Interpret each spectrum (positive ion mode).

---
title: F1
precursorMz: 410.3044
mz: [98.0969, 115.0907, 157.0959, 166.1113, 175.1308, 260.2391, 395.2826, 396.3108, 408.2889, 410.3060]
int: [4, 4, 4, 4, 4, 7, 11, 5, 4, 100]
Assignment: Ion formula probably C27H40NO2+. A better scan would help confirm this. RT = 344 s

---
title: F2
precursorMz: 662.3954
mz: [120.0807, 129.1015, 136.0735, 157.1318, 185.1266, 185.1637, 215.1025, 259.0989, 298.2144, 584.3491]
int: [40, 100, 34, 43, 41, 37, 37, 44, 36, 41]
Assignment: Precursor loses C6H6 to 584.3491. RT = 347 s

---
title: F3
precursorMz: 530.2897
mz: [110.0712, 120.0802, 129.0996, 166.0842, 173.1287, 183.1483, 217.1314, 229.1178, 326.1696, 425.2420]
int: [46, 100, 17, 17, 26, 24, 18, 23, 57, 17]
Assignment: No confident match or formula. RT = 361 s

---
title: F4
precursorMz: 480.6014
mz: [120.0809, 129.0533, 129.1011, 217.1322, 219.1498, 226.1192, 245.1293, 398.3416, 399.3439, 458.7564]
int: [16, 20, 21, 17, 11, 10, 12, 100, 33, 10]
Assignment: Not annotated. RT = 361 s

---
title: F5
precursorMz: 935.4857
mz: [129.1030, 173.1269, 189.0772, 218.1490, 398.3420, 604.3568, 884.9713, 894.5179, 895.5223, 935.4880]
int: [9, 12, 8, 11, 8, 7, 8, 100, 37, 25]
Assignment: No confident match or formula. RT = 363 s

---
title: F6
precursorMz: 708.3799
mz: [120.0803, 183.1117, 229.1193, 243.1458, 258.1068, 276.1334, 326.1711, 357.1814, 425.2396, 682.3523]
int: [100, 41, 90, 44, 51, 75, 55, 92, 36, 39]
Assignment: Unknown. RT = 367 s

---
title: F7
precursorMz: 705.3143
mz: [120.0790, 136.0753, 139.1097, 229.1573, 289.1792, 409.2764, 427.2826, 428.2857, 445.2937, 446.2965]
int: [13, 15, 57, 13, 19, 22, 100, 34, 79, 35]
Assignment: Not annotated. RT = 382 s

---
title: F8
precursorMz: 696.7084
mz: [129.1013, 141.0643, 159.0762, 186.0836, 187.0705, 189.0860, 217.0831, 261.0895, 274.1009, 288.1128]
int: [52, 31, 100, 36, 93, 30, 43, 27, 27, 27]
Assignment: Unassigned. RT = 385 s

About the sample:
Species: Solanum tuberosum
MS platform: maXis Impact
Study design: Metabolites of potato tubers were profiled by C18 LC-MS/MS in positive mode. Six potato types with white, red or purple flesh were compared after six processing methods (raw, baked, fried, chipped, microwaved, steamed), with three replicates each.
Flesh color: White
Treatment: Steamed
Strain: Atlantic
Material: potato tuber
Method: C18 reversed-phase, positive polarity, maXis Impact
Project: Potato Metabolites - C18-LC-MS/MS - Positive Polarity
Tags: Potato metabolites
